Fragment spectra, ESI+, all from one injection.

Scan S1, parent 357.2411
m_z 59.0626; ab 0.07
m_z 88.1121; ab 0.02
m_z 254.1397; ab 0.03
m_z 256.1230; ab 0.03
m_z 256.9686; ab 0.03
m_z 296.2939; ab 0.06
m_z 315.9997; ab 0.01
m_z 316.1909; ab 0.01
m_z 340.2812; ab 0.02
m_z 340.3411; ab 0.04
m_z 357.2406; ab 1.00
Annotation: Best ion formula, uncertain: C18H38KO4+. Another ion of the same compound would help confirm this. tR 112 s.

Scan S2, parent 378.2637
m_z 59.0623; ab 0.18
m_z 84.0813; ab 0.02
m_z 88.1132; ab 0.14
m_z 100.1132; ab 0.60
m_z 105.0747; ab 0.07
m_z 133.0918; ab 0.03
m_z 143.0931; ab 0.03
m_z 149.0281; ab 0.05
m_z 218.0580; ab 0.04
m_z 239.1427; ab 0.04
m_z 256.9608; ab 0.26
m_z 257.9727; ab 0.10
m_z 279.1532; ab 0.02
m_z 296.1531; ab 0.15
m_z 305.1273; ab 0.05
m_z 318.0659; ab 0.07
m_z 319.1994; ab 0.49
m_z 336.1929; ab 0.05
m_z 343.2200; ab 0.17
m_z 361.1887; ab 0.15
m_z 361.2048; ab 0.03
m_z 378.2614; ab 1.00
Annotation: Best ion formula, uncertain: C22H36NO4+. tR 112 s.

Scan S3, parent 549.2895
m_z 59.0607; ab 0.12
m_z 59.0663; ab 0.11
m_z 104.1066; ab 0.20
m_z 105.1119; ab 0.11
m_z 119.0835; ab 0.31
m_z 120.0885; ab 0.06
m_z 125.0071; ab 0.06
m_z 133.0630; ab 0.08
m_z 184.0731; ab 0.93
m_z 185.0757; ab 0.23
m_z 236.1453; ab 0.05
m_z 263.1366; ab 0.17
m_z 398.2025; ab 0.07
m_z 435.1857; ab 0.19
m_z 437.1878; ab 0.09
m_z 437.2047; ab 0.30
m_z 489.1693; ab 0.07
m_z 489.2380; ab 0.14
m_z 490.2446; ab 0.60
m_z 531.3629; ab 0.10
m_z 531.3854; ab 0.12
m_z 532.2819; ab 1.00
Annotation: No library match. No confident formula. Low-mass fragments fit 104.1066 C5H14NO+, 59.0607 C2H7N2+. Possible markers: 104.1066 (choline). tR 115 s.

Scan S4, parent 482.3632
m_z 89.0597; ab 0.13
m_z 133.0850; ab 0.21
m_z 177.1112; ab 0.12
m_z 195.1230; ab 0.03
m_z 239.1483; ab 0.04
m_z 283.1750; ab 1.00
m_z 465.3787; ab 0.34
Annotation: Best ion formula, uncertain: C24H53NO6P+. tR 120 s.

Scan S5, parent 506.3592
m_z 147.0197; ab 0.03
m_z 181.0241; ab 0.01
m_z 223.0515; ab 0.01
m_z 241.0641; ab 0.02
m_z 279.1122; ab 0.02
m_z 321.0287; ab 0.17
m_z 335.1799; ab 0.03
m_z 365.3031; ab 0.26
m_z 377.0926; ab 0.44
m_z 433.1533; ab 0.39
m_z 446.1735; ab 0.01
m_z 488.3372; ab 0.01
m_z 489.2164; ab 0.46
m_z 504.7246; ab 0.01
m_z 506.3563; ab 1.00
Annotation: Best ion formula, uncertain: C26H53NO6P+. Much of the strong signal is not assigned to this ion. tR 120 s.

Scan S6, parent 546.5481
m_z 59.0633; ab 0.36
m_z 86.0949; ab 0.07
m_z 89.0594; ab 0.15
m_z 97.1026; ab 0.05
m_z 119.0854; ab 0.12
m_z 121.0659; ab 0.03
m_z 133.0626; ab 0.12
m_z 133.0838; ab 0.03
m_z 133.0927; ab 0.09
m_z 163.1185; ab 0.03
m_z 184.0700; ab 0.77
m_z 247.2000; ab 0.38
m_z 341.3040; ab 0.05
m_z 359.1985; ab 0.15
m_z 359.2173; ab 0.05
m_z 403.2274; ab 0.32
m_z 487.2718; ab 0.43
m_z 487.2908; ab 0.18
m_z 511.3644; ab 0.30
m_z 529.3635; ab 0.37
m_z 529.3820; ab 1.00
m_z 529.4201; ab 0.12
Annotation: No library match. No confident formula. Low-mass fragments fit 119.0854 C9H11+, 89.0594 C4H9O2+. Possible markers: 89.0594 (polyethylene glycol unit). tR 127 s.

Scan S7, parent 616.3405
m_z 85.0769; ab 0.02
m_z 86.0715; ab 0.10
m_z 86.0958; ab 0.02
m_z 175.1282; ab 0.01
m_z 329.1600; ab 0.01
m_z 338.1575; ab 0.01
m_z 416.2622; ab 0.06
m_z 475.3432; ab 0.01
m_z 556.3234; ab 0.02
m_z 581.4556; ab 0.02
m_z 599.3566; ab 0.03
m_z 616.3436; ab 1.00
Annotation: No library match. No confident formula. Low-mass fragments fit 86.0958 C5H12N+, 85.0769 C4H9N2+. Possible markers: 86.0958 (leucine or isoleucine immonium). tR 128 s.

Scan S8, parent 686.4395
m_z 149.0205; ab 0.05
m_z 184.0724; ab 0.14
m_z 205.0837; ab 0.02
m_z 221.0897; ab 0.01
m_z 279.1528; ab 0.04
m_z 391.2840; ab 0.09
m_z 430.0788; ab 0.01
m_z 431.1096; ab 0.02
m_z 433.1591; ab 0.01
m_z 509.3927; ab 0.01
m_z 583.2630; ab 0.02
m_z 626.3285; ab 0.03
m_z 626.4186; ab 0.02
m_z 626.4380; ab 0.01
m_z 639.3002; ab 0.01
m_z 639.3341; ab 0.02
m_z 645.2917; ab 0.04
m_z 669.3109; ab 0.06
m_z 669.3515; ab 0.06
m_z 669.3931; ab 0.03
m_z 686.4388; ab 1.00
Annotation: Likely the lipid PS 30:2 (C36H66NO10P, [M+H-H2O]+). tR 141 s.

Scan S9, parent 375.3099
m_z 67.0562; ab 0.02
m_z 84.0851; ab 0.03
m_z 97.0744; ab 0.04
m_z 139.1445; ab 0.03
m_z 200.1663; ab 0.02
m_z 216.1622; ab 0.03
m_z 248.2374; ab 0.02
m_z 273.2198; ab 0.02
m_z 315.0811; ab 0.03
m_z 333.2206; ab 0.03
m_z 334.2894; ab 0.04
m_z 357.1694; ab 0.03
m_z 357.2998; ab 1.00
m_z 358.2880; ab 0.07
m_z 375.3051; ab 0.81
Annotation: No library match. Ranked ion formulas (unconfirmed): C21H43O5+, score 0.88; C22H39N4O+, score 0.09. The first would be C21H42O5 as [M+H]+. Neutral losses: H2O to 357.2998. tR 148 s.

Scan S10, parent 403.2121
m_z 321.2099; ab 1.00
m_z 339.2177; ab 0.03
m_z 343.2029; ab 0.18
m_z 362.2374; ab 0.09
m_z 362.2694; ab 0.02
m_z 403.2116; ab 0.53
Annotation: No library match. Ranked ion formulas (unconfirmed): C24H27N4O2+, score 0.10. tR 150 s.

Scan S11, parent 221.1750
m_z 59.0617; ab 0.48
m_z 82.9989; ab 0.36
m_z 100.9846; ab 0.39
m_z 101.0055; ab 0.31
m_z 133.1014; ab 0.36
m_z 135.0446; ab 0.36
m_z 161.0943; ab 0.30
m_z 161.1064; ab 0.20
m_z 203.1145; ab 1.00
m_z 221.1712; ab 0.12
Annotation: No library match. No confident formula. Low-mass fragments fit 161.1064 C10H13N2+. tR 196 s.

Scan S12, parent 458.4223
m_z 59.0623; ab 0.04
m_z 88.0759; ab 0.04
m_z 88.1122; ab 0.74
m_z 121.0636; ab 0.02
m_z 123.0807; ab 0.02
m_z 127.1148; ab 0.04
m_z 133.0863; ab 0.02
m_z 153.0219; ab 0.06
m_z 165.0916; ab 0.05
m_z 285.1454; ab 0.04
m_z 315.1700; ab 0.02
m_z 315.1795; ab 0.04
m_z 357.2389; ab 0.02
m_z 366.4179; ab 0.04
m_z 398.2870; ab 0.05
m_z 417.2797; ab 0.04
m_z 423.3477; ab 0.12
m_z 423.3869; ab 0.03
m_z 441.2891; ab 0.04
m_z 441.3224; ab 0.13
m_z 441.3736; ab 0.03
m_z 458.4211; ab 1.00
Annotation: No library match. Ranked ion formulas (unconfirmed): C27H56NO4+, score 0.29. Low-mass fragments fit 165.0916 C10H13O2+, 88.1122 C5H14N+, 88.0759 C4H10NO+. tR 204 s.

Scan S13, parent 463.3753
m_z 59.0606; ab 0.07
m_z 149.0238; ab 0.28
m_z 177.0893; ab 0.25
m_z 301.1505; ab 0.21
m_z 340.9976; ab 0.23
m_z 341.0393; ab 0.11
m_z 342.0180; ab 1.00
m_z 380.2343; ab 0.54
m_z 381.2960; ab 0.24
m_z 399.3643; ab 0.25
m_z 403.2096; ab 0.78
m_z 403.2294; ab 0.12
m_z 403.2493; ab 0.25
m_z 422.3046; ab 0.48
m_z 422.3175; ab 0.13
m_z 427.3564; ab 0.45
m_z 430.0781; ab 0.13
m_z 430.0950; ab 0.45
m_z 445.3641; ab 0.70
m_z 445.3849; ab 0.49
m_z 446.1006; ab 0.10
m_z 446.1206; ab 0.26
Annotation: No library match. No confident formula. Neutral losses: H2O to 445.3641. Low-mass fragments fit 59.0606 C2H7N2+. tR 210 s.

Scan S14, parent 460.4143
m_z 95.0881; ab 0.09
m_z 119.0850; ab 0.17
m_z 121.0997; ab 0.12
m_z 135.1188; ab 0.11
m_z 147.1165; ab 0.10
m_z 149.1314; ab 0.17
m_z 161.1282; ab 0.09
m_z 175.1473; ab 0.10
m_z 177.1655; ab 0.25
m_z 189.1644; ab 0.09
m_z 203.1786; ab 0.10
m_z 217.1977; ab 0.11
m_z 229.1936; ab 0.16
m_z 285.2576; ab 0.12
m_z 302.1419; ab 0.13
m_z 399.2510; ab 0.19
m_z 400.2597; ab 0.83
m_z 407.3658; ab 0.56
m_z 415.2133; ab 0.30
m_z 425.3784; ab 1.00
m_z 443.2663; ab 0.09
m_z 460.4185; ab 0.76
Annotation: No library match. No confident formula. Neutral losses: H2O + NH3 to 425.3784. Low-mass fragments fit 149.1314 C11H17+, 147.1165 C11H15+, 119.0850 C9H11+. tR 212 s.

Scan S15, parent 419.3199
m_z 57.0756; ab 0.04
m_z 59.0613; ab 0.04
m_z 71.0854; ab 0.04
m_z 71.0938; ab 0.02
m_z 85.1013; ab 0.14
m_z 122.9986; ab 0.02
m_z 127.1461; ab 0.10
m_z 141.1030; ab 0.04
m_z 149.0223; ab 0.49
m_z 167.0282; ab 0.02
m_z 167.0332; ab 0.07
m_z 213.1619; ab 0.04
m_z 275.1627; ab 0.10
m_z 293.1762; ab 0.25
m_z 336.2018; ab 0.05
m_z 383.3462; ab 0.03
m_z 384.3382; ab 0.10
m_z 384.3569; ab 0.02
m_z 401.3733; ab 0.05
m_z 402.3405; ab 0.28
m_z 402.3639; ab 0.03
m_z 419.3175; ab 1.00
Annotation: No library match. No confident formula. Low-mass fragments fit 141.1030 C7H13N2O+, 85.1013 C6H13+, 71.0854 C5H11+, 59.0613 C2H7N2+. tR 256 s.

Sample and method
Organism: Homo sapiens
Study design: Lipidomics of HuH-7_Lok liver cell lines with stable overexpression or shRNA knockdown of NAFLD-associated genes such as PNPLA3, GCKR, PPP1R3B and TM6SF2. All cells were loaded with oleate-BSA before collection. The design compares modified lines with vector or non-targeting controls.
Dose: 200 µM oleate for 24 h
Genotype: GCKR knockdown (shRNA)
Medium: delipidated serum DMEM
Strain: HuH-7_Lok
Material: HuH-7_Lok liver cell line cells
Treatment: BSA-oleate
Dataset: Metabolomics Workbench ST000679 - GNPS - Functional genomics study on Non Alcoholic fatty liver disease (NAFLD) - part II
